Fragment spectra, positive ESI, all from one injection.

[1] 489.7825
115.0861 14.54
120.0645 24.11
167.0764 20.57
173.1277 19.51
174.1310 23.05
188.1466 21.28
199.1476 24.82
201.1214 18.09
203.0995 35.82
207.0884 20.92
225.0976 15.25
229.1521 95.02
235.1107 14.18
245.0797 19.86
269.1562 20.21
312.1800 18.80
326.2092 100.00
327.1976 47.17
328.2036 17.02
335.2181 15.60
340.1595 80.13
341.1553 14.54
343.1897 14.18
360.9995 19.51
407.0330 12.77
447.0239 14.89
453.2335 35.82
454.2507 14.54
Small ions: 120.0645 C4H10NO3+, 115.0861 C5H11N2O+. No formula scored well. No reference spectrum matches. Retention time: 3.3 min.

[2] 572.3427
120.0744 2.96
167.0557 2.96
167.1128 2.91 = C4H15N4O3+
169.1287 9.99
194.1195 3.41
195.1117 2.41 = C10H15N2O2+
197.1324 19.67 = C15H17+
198.1317 5.27
217.1389 4.92
245.1281 5.22 = C14H17N2O2+
246.1351 3.76
247.0902 2.41 = C9H15N2O6+
249.1473 3.01 = C15H21O3+
279.1728 8.63 = C20H23O+
294.1794 2.81
338.6555 2.66
360.1878 3.41
376.0993 2.46
376.2214 10.78
377.2289 4.72
441.2365 3.76 = C25H33N2O5+ (C5H13N3O lost)
443.2069 2.46
473.2678 20.87 = C26H37N2O6+ (C4H9N3 lost)
474.2723 12.49
511.2590 2.91
525.2421 2.41
526.3480 2.56
572.3394 100.00 = C30H46N5O6+ (precursor)
Tentatively CC(C)CC(NC(=O)C(Cc1ccccc1)NC(=O)C1CCCN1C(=O)C1CCCN1C(=O)C(N)C(C)C)C(=O)O or a related isomer (C30H45N5O6, [M+H]+). Likely class: Polypeptides. This scan alone may not settle the call. (p = 0.52). Retention time: 3.4 min.
Structure candidates for C30H45N5O6 [M+H]+, most likely first: CC(C)CC(NC(=O)C(Cc1ccccc1)NC(=O)C1CCCN1C(=O)C1CCCN1C(=O)C(N)C(C)C)C(=O)O: 0.27; CCC(C)C(NC(=O)C(Cc1ccccc1)NC(=O)C1CCCN1C(=O)C1CCCN1C(=O)C(N)C(C)C)C(=O)O (in silico): 0.03; something else: 0.70

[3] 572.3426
116.0672 4.38
141.0515 3.83 = C2H9N2O5+
147.0684 5.79
158.9639 5.63
169.1347 6.26 = C9H17N2O+
195.1067 3.05 = C5H15N4O4+
197.1203 6.57
202.0320 3.83
213.1631 3.68 = C16H21+
217.1282 12.60 = C8H17N4O3+
226.9537 4.62
227.9255 3.21
233.1609 4.46 = C9H21N4O3+
240.0956 3.52
245.1254 3.37
294.1694 3.37
341.9982 3.21
358.2080 4.23
360.1895 4.15
376.2251 6.10
377.2156 3.68 = C19H29N4O4+ (C11H17NO2 lost)
473.2083 7.98
473.2714 37.72 = C25H37N4O5+ (C5H9NO lost)
474.2307 3.29 = C23H32N5O6+ (C7H14 lost)
525.2274 5.79
563.9669 3.13
565.3207 4.07
572.3418 100.00 = C30H46N5O6+ (precursor)
Tentatively CC(C)CC(NC(=O)C(Cc1ccccc1)NC(=O)C1CCCN1C(=O)C1CCCN1C(=O)C(N)C(C)C)C(=O)O or a related isomer (C30H45N5O6, [M+H]+). This scan alone may not settle the call. (p = 0.52). Retention time: 3.4 min.
Structure candidates for C30H45N5O6 [M+H]+, most likely first: CC(C)CC(NC(=O)C(Cc1ccccc1)NC(=O)C1CCCN1C(=O)C1CCCN1C(=O)C(N)C(C)C)C(=O)O: 0.27; CCC(C)C(NC(=O)C(Cc1ccccc1)NC(=O)C1CCCN1C(=O)C1CCCN1C(=O)C(N)C(C)C)C(=O)O (in silico): 0.03; something else: 0.70

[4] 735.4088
116.0690 7.45
136.0737 6.46
185.1609 32.96
213.1217 89.70 = C10H17N2O3+
213.1594 17.75 = C11H21N2O2+
214.1208 8.98 = C14H16NO+
217.1328 37.45 = C13H17N2O+
245.1254 66.16
246.1274 22.45
261.1199 8.22
263.1393 25.51
287.1734 6.02
296.6798 6.35
310.2075 10.30 = C11H28N5O5+
360.0879 6.68
360.1906 71.44
361.1573 6.13
361.2072 8.87
376.2213 8.00
388.1515 6.24
409.1932 5.91
478.2781 6.46
523.2515 42.50
592.3358 5.91
597.2762 7.89
620.3417 8.54 = C34H46N5O6+ (C5H9NO2 lost)
630.8531 8.76
735.4074 100.00 = C39H55N6O8+ (precursor)
Tentatively CC(C)CC(N)C(=O)NC(C(=O)NC(Cc1ccc(O)cc1)C(=O)N1CCCC1C(=O)NC(Cc1ccccc1)C(=O)N1CCCC1C(=O)O)C(C)C or a related isomer (C39H54N6O8, [M+H]+). Likely class: Polypeptides. (p = 0.51). Retention time: 3.5 min.
Structure candidates for C39H54N6O8 [M+H]+, most likely first: CC(C)CC(N)C(=O)NC(C(=O)NC(Cc1ccc(O)cc1)C(=O)N1CCCC1C(=O)NC(Cc1ccccc1)C(=O)N1CCCC1C(=O)O)C(C)C: 0.38; CCC(C)C(NC(=O)C(N)C(C)C)C(=O)NC(Cc1ccc(O)cc1)C(=O)N1CCCC1C(=O)NC(Cc1ccccc1)C(=O)N1CCCC1C(=O)O (in silico): 0.03; something else: 0.59

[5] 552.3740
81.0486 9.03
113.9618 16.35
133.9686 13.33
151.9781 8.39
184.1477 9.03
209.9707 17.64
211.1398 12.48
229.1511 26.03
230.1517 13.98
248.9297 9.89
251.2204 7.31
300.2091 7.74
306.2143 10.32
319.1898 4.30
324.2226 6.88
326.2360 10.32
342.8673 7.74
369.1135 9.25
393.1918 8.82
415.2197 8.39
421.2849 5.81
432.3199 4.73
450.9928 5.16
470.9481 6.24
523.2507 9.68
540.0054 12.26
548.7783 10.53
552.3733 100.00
Ion formula probably C28H50N5O6+. This scan alone may not settle the call. Retention time: 3.5 min.

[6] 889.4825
217.1317 19.57 = C13H17N2O+
226.1101 4.87
229.1532 17.72
230.1585 8.08
235.1405 13.73
240.1367 6.13 = C16H18NO+
244.1306 5.06
245.1259 24.54
246.1269 6.23
249.0911 5.16
263.1370 12.27
270.1425 5.65
272.1477 5.55
286.1722 16.26
287.1772 9.54
302.1519 7.98
337.2292 7.21
360.1942 7.11
363.1662 5.36
383.2285 100.00
384.2330 14.70
393.2107 5.94
441.1897 5.26
441.2453 7.11
530.2833 6.72
627.3454 34.96
628.3593 12.46
889.4835 92.77 = C46H65N8O10+ (precursor)
Ion formula probably C46H65N8O10+. Likely class: Carboxylic acids and derivatives. (p = 0.53). Retention time: 3.6 min.
Structure candidates for C46H64N8O10 [M+H]+, most likely first: CCC(C)C(NC(=O)C1CCCN1C(=O)CNC(=O)C1CCCN1C(=O)C(Cc1ccccc1)NC(=O)C1CCCN1C(=O)C(Cc1ccc(O)cc1)NC(=O)C(N)C(C)C)C(=O)O: 0.14; something else: 0.86

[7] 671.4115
195.1148 17.48 = C15H15+
199.1434 13.94 = C10H19N2O2+
217.1286 28.15 = C8H17N4O3+
219.1317 15.58
231.1757 11.47 = C16H23O+
252.1362 14.48 = C17H18NO+
262.1643 10.66
265.1322 13.39 = C17H17N2O+
267.9851 12.02
279.1805 14.48
284.1405 10.38
302.1358 10.66
320.1483 16.94
351.1951 13.11
358.2072 10.11
359.2087 18.31
361.1823 13.11
372.8030 11.20
384.1859 13.39
417.2125 11.75 = C21H29N4O5+
454.7387 18.58
473.0974 13.11
473.2682 100.00
474.2775 16.94
526.2632 14.21 = C27H36N5O6+ (C8H19NO lost)
530.1873 12.57
559.1605 17.76
671.4055 36.33 = C35H55N6O7+ (precursor)
Ion C35H55N6O7+, likely [M+H]+ of C35H54N6O7; structure open. Likely class: Polypeptides. This scan alone may not settle the call. (p = 0.88). Retention time: 3.7 min.
Structure candidates for C35H54N6O7 [M+H]+, most likely first: CC(C)CC(NC(=O)C(Cc1ccccc1)NC(=O)C1CCCN1C(=O)C1CCCN1C(=O)C(NC(=O)C(N)C(C)C)C(C)C)C(=O)O: 0.46; CCC(C)C(NC(=O)C(Cc1ccccc1)NC(=O)C1CCCN1C(=O)C1CCCN1C(=O)C(NC(=O)C(N)C(C)C)C(C)C)C(=O)O (in silico): 0.04; something else: 0.50

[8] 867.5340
109.0247 6.02
167.1184 5.92 = C9H15N2O+
169.1127 7.43
169.1291 17.97
197.1286 31.23 = C10H17N2O2+
198.1247 4.72
199.1484 10.24 = C15H19+
217.1311 20.28
245.1280 11.55
279.1608 12.76
281.2197 7.13
296.1931 24.90
297.2072 5.72
331.1812 5.62
340.1902 5.32
347.2025 7.13
367.2659 8.53
376.2176 18.87
377.2303 6.43
395.2645 16.16
454.2294 4.72
473.2737 100.00
474.2718 24.60
492.3161 7.93
492.3433 6.02
730.7458 6.12
736.4393 4.72
867.5327 89.36 = C45H71N8O9+ (precursor)
Ion C45H71N8O9+, likely [M+H]+ of C45H70N8O9; structure open. This scan alone may not settle the call. (p = 0.75). Retention time: 3.9 min.

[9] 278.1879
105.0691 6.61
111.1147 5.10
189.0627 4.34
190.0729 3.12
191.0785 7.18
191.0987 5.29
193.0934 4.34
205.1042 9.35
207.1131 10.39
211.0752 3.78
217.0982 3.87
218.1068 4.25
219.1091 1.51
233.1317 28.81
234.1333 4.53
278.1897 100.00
The ion is C20H24N+. This scan alone may not settle the call. Retention time: 4.2 min.

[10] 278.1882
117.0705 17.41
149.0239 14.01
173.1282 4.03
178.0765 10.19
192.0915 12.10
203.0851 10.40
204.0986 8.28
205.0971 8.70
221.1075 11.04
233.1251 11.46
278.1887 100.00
The ion is C20H24N+. This scan alone may not settle the call. Retention time: 4.2 min.

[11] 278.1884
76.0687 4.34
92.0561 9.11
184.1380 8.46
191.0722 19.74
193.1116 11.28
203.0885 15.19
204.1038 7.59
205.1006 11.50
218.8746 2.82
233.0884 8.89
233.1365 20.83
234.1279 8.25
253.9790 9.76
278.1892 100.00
The ion is C20H24N+. This scan alone may not settle the call. Retention time: 4.3 min.

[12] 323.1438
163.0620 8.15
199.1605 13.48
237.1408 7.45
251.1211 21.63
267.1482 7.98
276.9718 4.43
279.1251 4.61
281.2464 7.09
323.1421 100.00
Ion formula probably C15H24NaO6+. This scan alone may not settle the call. Retention time: 4.9 min.

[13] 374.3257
255.2291 100.00 = C16H31O2+ (C5H13NO2 lost)
256.2282 9.16 = C15H30NO2+ (C6H14O2 lost)
335.1524 4.00
355.1884 5.16
374.3268 98.10 = C21H44NO4+ (precursor)
Tentatively bis(2-hydroxyethyl)-methyl-(2-tetradecanoyloxyethyl)azanium, CCCCCCCCCCCCCC(=O)OCC[N+](C)(CCO)CCO or a related isomer (C21H44NO4, [M]+). This scan alone may not settle the call. (p = 0.54). Retention time: 5.6 min.
Structure candidates for C21H44NO4 [M]+, most likely first: bis(2-hydroxyethyl)-methyl-(2-tetradecanoyloxyethyl)azanium, CCCCCCCCCCCCCC(=O)OCC[N+](C)(CCO)CCO: 0.54; something else: 0.46

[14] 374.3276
255.1831 25.10
255.2303 100.00 = C16H31O2+ (C5H13NO2 lost)
256.2372 11.68
268.1925 9.28
372.1591 11.34
374.3269 92.43 = C21H44NO4+ (precursor)
Ion C21H44NO4+, likely [M]+ of C21H44NO4; structure open. This scan alone may not settle the call. (p = 0.74). Retention time: 5.7 min.
Structure candidates for C21H44NO4 [M]+, most likely first: bis(2-hydroxyethyl)-methyl-(2-tetradecanoyloxyethyl)azanium, CCCCCCCCCCCCCC(=O)OCC[N+](C)(CCO)CCO: 0.42; something else: 0.58

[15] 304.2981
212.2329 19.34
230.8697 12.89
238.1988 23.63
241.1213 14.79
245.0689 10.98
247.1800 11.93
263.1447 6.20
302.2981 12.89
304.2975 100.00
Ion formula probably C21H38N+. This scan alone may not settle the call. Some main peaks are unassigned, so the spectrum may be mixed. Retention time: 5.8 min.

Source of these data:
Sample origin: Staphylococcus aureus
Instrument: maXis
Preparation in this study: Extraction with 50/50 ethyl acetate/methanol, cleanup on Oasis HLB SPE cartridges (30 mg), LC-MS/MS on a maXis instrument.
Material: bacterial isolate extract
Clinical group: atopic dermatitis
Extract: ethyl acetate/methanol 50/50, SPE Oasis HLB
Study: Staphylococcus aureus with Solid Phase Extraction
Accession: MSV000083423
